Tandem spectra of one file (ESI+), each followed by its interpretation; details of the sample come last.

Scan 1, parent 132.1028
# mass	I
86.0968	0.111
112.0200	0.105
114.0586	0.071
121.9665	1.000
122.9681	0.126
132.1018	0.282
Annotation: Ion formula probably C6H14NO2+. A better scan would help confirm this. Much of the strong signal is not assigned to this ion. Eluted at 563 s.

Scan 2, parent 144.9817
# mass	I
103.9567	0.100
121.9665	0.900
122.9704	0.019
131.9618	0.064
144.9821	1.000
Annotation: Ion formula probably C5H2N2NaS+. A better scan would help confirm this. Much of the strong signal is not assigned to this ion. Eluted at 571 s.

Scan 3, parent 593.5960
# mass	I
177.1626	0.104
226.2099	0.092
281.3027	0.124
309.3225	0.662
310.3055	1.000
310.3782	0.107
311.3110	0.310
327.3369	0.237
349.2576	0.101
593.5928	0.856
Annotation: Ion formula probably C38H77N2O2+. Much of the strong signal is not assigned to this ion. Eluted at 571 s.

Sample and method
Instrument: maXis
Preparation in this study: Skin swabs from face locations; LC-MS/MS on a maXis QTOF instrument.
Run type: pooled QC
Data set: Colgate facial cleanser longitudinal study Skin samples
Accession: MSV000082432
